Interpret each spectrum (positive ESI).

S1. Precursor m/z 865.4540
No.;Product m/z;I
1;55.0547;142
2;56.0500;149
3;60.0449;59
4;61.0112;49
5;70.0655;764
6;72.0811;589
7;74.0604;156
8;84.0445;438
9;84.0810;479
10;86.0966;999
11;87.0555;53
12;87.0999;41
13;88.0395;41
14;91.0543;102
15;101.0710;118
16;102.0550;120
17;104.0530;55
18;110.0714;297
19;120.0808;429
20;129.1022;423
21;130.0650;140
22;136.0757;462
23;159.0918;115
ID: By mass alone: 159.0918 C10H11N2+, 136.0757 C8H10NO+, 130.0650 C9H8N+, 129.1022 C6H13N2O+, 120.0808 C8H10N+, 110.0714 C5H8N3+, 102.0550 C4H8NO2+, 101.0710 C4H9N2O+, 91.0543 C7H7+, 87.0555 C3H7N2O+, 86.0966 C5H12N+, 84.0810 C5H10N+, 84.0445 C4H6NO+, 74.0604 C3H8NO+, 72.0811 C4H10N+, 70.0655 C4H8N+, 60.0449 C2H6NO+, 56.0500 C3H6N+, 55.0547 C4H7+. Commonly read as 136.0757 (tyrosine immonium), 120.0808 (phenylalanine immonium), 110.0714 (histidine immonium), though other structures fit. No confident formula. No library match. Observed at 4.7 min.

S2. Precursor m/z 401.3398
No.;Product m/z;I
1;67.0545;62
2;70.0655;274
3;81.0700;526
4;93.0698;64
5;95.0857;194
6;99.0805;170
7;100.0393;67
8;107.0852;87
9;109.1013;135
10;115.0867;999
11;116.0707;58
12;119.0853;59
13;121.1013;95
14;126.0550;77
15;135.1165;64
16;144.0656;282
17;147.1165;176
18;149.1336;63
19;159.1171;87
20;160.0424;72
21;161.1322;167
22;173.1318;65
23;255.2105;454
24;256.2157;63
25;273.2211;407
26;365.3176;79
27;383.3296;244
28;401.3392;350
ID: Mass differences fit H2O to 383.3296. By mass alone: 161.1322 C12H17+, 159.1171 C12H15+, 147.1165 C11H15+, 144.0656 C6H10NO3+, 135.1165 C10H15+, 126.0550 C6H8NO2+, 121.1013 C9H13+, 119.0853 C9H11+, 116.0707 C5H10NO2+, 115.0867 C5H11N2O+, 109.1013 C8H13+, 107.0852 C8H11+, 100.0393 C4H6NO2+, 99.0805 C6H11O+, 95.0857 C7H11+, 93.0698 C7H9+, 81.0700 C6H9+, 70.0655 C4H8N+, 67.0545 C5H7+. Commonly read as 70.0655 (proline immonium), though other structures fit. No confident formula. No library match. Observed at 5.6 min.

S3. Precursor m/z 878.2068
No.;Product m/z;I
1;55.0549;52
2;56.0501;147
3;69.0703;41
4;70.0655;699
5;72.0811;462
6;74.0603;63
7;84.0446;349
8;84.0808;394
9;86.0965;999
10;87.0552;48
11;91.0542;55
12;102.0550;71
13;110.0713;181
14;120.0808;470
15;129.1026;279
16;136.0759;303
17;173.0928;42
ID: By mass alone: 136.0759 C8H10NO+, 129.1026 C6H13N2O+, 120.0808 C8H10N+, 110.0713 C5H8N3+, 102.0550 C4H8NO2+, 91.0542 C7H7+, 86.0965 C5H12N+, 84.0808 C5H10N+, 84.0446 C4H6NO+, 74.0603 C3H8NO+, 72.0811 C4H10N+, 70.0655 C4H8N+, 56.0501 C3H6N+, 55.0549 C4H7+. Commonly read as 136.0759 (tyrosine immonium), 120.0808 (phenylalanine immonium), 110.0713 (histidine immonium), though other structures fit. No confident formula. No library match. Observed at 4.6 min.

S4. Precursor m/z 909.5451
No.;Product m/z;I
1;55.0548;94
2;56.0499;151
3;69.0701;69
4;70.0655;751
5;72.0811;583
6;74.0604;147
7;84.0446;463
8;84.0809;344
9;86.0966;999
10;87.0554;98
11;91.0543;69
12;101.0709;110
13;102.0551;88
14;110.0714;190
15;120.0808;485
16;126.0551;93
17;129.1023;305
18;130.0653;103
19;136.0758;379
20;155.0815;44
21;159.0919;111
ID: By mass alone: 159.0919 C10H11N2+, 136.0758 C8H10NO+, 130.0653 C9H8N+, 129.1023 C6H13N2O+, 126.0551 C6H8NO2+, 120.0808 C8H10N+, 110.0714 C5H8N3+, 102.0551 C4H8NO2+, 101.0709 C4H9N2O+, 91.0543 C7H7+, 87.0554 C3H7N2O+, 86.0966 C5H12N+, 84.0809 C5H10N+, 84.0446 C4H6NO+, 74.0604 C3H8NO+, 72.0811 C4H10N+, 70.0655 C4H8N+, 69.0701 C5H9+, 56.0499 C3H6N+, 55.0548 C4H7+. Commonly read as 136.0758 (tyrosine immonium), 120.0808 (phenylalanine immonium), 110.0714 (histidine immonium), though other structures fit. No confident formula. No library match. Observed at 4.9 min.

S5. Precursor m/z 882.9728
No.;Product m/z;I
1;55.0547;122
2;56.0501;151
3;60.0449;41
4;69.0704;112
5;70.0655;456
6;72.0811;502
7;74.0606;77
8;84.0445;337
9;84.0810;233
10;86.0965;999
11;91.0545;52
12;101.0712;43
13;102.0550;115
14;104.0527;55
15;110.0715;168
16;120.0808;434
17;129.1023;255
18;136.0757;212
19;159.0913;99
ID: By mass alone: 159.0913 C10H11N2+, 136.0757 C8H10NO+, 129.1023 C6H13N2O+, 120.0808 C8H10N+, 110.0715 C5H8N3+, 102.0550 C4H8NO2+, 91.0545 C7H7+, 86.0965 C5H12N+, 84.0810 C5H10N+, 84.0445 C4H6NO+, 74.0606 C3H8NO+, 72.0811 C4H10N+, 70.0655 C4H8N+, 69.0704 C5H9+, 56.0501 C3H6N+, 55.0547 C4H7+. Commonly read as 136.0757 (tyrosine immonium), 120.0808 (phenylalanine immonium), 110.0715 (histidine immonium), though other structures fit. No confident formula. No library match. Observed at 5.0 min.

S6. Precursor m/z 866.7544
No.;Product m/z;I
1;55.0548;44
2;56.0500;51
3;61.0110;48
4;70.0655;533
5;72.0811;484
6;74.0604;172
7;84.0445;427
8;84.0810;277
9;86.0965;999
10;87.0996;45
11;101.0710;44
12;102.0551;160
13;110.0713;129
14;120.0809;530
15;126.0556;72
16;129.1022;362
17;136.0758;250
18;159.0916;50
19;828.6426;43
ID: By mass alone: 159.0916 C10H11N2+, 136.0758 C8H10NO+, 129.1022 C6H13N2O+, 126.0556 C6H8NO2+, 120.0809 C8H10N+, 110.0713 C5H8N3+, 102.0551 C4H8NO2+, 86.0965 C5H12N+, 84.0810 C5H10N+, 84.0445 C4H6NO+, 74.0604 C3H8NO+, 72.0811 C4H10N+, 70.0655 C4H8N+, 56.0500 C3H6N+. Commonly read as 136.0758 (tyrosine immonium), 120.0809 (phenylalanine immonium), 86.0965 (leucine or isoleucine immonium), though other structures fit. No confident formula. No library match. Observed at 5.1 min.

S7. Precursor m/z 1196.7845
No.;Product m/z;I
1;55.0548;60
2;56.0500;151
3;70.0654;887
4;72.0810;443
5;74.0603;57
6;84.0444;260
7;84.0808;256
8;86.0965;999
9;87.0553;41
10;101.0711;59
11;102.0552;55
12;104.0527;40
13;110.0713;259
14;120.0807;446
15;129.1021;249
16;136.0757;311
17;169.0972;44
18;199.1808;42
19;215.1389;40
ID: By mass alone: 136.0757 C8H10NO+, 120.0807 C8H10N+, 110.0713 C5H8N3+, 102.0552 C4H8NO2+, 101.0711 C4H9N2O+, 86.0965 C5H12N+, 84.0808 C5H10N+, 84.0444 C4H6NO+, 74.0603 C3H8NO+, 72.0810 C4H10N+, 70.0654 C4H8N+, 56.0500 C3H6N+, 55.0548 C4H7+. Commonly read as 136.0757 (tyrosine immonium), 120.0807 (phenylalanine immonium), 110.0713 (histidine immonium), though other structures fit. No confident formula. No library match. Observed at 4.6 min.

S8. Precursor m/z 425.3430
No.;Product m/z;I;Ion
1;62.0606;99;
2;81.0701;307;C6H9+
3;83.0855;79;C6H11+
4;90.9769;180;
5;93.0699;95;C7H9+
6;95.0855;439;C7H11+
7;105.0702;197;C8H9+
8;107.0857;272;C8H11+
9;109.1012;290;C8H13+
10;119.0856;104;C9H11+
11;121.1013;312;C9H13+
12;131.0856;85;C10H11+
13;133.1014;248;C10H13+
14;135.1168;177;C10H15+
15;145.1014;187;C11H13+
16;147.1169;105;C11H15+
17;149.0958;391;C10H13O+
18;149.1325;223;C11H17+
19;159.1172;297;C12H15+
20;161.1329;234;C12H17+
21;173.1327;219;C13H17+
22;175.1482;204;C13H19+
23;177.1641;232;C13H21+
24;189.1639;100;C14H21+
25;249.1849;80;C16H25O2+
26;285.2427;999;
27;367.3010;188;C26H39O+
28;425.3372;216;C29H45O2+ precursor
ID: Composition C29H45O2+; not identified further. Confidence 1.00. Observed at 5.7 min.

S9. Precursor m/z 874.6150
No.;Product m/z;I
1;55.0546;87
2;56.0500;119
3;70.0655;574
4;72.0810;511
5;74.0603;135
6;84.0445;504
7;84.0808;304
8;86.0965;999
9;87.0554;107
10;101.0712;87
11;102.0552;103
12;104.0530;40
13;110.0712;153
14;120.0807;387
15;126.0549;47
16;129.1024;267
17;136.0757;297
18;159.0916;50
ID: By mass alone: 136.0757 C8H10NO+, 129.1024 C6H13N2O+, 120.0807 C8H10N+, 110.0712 C5H8N3+, 102.0552 C4H8NO2+, 101.0712 C4H9N2O+, 87.0554 C3H7N2O+, 86.0965 C5H12N+, 84.0808 C5H10N+, 84.0445 C4H6NO+, 74.0603 C3H8NO+, 72.0810 C4H10N+, 70.0655 C4H8N+, 56.0500 C3H6N+, 55.0546 C4H7+. Commonly read as 136.0757 (tyrosine immonium), 120.0807 (phenylalanine immonium), 110.0712 (histidine immonium), though other structures fit. No confident formula. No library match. Observed at 4.9 min.

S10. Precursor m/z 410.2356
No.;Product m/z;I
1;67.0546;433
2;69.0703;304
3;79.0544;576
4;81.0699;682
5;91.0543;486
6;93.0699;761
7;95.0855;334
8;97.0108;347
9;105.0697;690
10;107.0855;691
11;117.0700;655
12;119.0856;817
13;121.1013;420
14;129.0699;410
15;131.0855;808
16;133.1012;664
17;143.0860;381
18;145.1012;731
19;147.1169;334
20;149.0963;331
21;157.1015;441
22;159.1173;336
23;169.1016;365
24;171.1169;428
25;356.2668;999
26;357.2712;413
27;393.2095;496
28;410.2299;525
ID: Mass differences fit NH3 to 393.2095. By mass alone: 171.1169 C13H15+, 169.1016 C13H13+, 159.1173 C12H15+, 157.1015 C12H13+, 149.0963 C10H13O+, 147.1169 C11H15+, 145.1012 C11H13+, 143.0860 C11H11+, 133.1012 C10H13+, 131.0855 C10H11+, 129.0699 C10H9+, 121.1013 C9H13+, 119.0856 C9H11+, 117.0700 C9H9+, 107.0855 C8H11+, 105.0697 C8H9+, 95.0855 C7H11+, 93.0699 C7H9+, 91.0543 C7H7+, 81.0699 C6H9+, 79.0544 C6H7+, 69.0703 C5H9+, 67.0546 C5H7+. Commonly read as 91.0543 (benzyl or tropylium), though other structures fit. No confident formula. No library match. Observed at 4.7 min.

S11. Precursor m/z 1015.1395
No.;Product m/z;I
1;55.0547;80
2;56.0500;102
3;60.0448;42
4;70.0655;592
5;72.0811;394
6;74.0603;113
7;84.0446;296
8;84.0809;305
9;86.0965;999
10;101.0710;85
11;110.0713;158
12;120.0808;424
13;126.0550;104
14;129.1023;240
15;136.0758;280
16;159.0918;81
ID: By mass alone: 159.0918 C10H11N2+, 136.0758 C8H10NO+, 129.1023 C6H13N2O+, 126.0550 C6H8NO2+, 120.0808 C8H10N+, 110.0713 C5H8N3+, 101.0710 C4H9N2O+, 86.0965 C5H12N+, 84.0809 C5H10N+, 84.0446 C4H6NO+, 74.0603 C3H8NO+, 72.0811 C4H10N+, 70.0655 C4H8N+, 56.0500 C3H6N+, 55.0547 C4H7+. Commonly read as 136.0758 (tyrosine immonium), 120.0808 (phenylalanine immonium), 110.0713 (histidine immonium), though other structures fit. No confident formula. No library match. Observed at 5.0 min.

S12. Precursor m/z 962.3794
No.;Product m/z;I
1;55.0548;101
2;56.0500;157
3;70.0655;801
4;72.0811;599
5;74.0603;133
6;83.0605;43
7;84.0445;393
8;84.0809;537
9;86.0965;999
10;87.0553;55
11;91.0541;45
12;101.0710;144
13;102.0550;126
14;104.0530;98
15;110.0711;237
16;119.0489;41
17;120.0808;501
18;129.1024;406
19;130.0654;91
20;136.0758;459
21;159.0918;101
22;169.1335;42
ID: By mass alone: 159.0918 C10H11N2+, 136.0758 C8H10NO+, 130.0654 C9H8N+, 129.1024 C6H13N2O+, 120.0808 C8H10N+, 110.0711 C5H8N3+, 102.0550 C4H8NO2+, 101.0710 C4H9N2O+, 87.0553 C3H7N2O+, 86.0965 C5H12N+, 84.0809 C5H10N+, 84.0445 C4H6NO+, 74.0603 C3H8NO+, 72.0811 C4H10N+, 70.0655 C4H8N+, 56.0500 C3H6N+, 55.0548 C4H7+. Commonly read as 136.0758 (tyrosine immonium), 120.0808 (phenylalanine immonium), 110.0711 (histidine immonium), though other structures fit. No confident formula. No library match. Observed at 4.7 min.

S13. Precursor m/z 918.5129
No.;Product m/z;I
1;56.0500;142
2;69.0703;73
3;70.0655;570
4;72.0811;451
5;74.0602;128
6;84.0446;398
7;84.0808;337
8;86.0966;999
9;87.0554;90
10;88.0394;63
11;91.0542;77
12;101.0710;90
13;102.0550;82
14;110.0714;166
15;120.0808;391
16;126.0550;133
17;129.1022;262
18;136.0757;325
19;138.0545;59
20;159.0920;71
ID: By mass alone: 159.0920 C10H11N2+, 136.0757 C8H10NO+, 129.1022 C6H13N2O+, 126.0550 C6H8NO2+, 120.0808 C8H10N+, 110.0714 C5H8N3+, 102.0550 C4H8NO2+, 101.0710 C4H9N2O+, 91.0542 C7H7+, 88.0394 C3H6NO2+, 87.0554 C3H7N2O+, 86.0966 C5H12N+, 84.0808 C5H10N+, 84.0446 C4H6NO+, 74.0602 C3H8NO+, 72.0811 C4H10N+, 70.0655 C4H8N+, 69.0703 C5H9+, 56.0500 C3H6N+. Commonly read as 136.0757 (tyrosine immonium), 120.0808 (phenylalanine immonium), 110.0714 (histidine immonium), though other structures fit. No confident formula. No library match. Observed at 4.9 min.

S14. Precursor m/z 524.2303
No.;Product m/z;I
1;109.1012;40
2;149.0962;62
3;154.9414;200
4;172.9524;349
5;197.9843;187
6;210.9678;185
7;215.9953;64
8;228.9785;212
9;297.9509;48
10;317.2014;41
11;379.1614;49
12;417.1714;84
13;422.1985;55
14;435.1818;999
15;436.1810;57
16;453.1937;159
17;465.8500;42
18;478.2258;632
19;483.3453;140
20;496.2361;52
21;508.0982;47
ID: Mass differences fit CH2O2 to 478.2258. By mass alone: 149.0962 C10H13O+. No confident formula. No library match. Observed at 5.8 min.

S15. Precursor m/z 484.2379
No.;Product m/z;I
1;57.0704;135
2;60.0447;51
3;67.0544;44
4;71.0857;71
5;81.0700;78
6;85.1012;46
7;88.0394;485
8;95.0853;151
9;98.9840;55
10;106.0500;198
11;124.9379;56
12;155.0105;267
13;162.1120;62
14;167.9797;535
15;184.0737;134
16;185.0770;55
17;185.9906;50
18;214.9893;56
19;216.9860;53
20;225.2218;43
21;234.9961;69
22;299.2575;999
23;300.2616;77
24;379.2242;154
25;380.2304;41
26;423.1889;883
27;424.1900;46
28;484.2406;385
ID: By mass alone: 106.0500 C3H8NO3+, 95.0853 C7H11+, 88.0394 C3H6NO2+, 81.0700 C6H9+, 71.0857 C5H11+, 60.0447 C2H6NO+, 57.0704 C4H9+. No confident formula. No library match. Observed at 5.8 min.

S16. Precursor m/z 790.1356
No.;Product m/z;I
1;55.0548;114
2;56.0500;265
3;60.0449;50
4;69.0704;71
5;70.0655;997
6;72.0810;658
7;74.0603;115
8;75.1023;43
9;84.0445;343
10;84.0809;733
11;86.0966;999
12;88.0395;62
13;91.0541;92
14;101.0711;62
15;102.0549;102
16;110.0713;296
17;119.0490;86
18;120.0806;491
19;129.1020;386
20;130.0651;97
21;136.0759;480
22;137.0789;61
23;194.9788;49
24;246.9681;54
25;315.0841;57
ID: By mass alone: 136.0759 C8H10NO+, 130.0651 C9H8N+, 120.0806 C8H10N+, 110.0713 C5H8N3+, 102.0549 C4H8NO2+, 101.0711 C4H9N2O+, 91.0541 C7H7+, 88.0395 C3H6NO2+, 86.0966 C5H12N+, 84.0809 C5H10N+, 84.0445 C4H6NO+, 74.0603 C3H8NO+, 72.0810 C4H10N+, 70.0655 C4H8N+, 69.0704 C5H9+, 56.0500 C3H6N+, 55.0548 C4H7+. Commonly read as 136.0759 (tyrosine immonium), 120.0806 (phenylalanine immonium), 110.0713 (histidine immonium), though other structures fit. No confident formula. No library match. Observed at 4.7 min.

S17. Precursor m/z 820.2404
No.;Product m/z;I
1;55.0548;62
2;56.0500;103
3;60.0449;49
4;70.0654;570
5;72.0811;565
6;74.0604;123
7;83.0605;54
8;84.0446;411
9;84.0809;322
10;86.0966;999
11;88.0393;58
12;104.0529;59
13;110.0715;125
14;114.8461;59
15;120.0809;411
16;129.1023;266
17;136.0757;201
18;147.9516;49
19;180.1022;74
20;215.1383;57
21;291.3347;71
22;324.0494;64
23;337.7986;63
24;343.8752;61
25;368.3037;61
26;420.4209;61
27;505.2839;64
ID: By mass alone: 136.0757 C8H10NO+, 129.1023 C6H13N2O+, 120.0809 C8H10N+, 110.0715 C5H8N3+, 88.0393 C3H6NO2+, 86.0966 C5H12N+, 84.0809 C5H10N+, 84.0446 C4H6NO+, 83.0605 C4H7N2+, 74.0604 C3H8NO+, 72.0811 C4H10N+, 70.0654 C4H8N+, 56.0500 C3H6N+, 55.0548 C4H7+. Commonly read as 136.0757 (tyrosine immonium), 120.0809 (phenylalanine immonium), 86.0966 (leucine or isoleucine immonium), though other structures fit. No confident formula. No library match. Observed at 5.1 min.

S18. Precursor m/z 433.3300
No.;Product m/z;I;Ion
1;67.0546;91;C5H7+
2;69.0702;81;C5H9+
3;81.0702;94;C6H9+
4;93.0699;101;C7H9+
5;95.0854;99;C7H11+
6;97.1012;96;C7H13+
7;105.0700;999;C8H9+
8;106.0735;234;
9;107.0857;108;C8H11+
10;109.1010;112;C8H13+
11;113.0963;123;C7H13O+
12;119.0855;88;C9H11+
13;121.0650;258;C8H9O+
14;121.1012;83;C9H13+
15;126.0219;123;
16;133.1012;109;C10H13+
17;135.1166;101;C10H15+
18;137.0464;86;
19;145.1014;201;C11H13+
20;147.1166;88;C11H15+
21;159.1170;191;C12H15+
22;161.1326;122;C12H17+
23;173.1319;85;C13H17+
24;185.1326;80;C14H17+
25;255.2107;120;C19H27+
26;373.2725;88;C24H37O3+
27;397.3125;118;
28;415.3201;86;C27H43O3+
ID: Tentative composition C27H45O4+. Class: Steroids and steroid derivatives. Confidence 0.84. Observed at 5.2 min.
Candidates for C27H44O4 [M+H]+, with the chance of each: Calcitetrol, C=C1C(=CC=C2CCCC3(C)C2CCC3C(C)CCC(O)C(C)(C)O)CC(O)CC1O, p=0.11 | 1alpha,23S,25-trihydroxycholecalciferol, C=C1C(=CC=C2CCCC3(C)C2CCC3C(C)CC(O)CC(C)(C)O)CC(O)CC1O, p=0.06 | none of these, p=0.83

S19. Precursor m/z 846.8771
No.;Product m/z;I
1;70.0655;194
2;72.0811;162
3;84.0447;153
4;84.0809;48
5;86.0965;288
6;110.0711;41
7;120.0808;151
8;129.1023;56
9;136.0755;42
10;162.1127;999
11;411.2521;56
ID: By mass alone: 162.1127 C7H16NO3+, 129.1023 C6H13N2O+, 120.0808 C8H10N+, 86.0965 C5H12N+, 84.0447 C4H6NO+, 72.0811 C4H10N+, 70.0655 C4H8N+. Commonly read as 120.0808 (phenylalanine immonium), 86.0965 (leucine or isoleucine immonium), 84.0447 (glutamate or glutamine fragment), though other structures fit. No confident formula. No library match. Observed at 5.5 min.
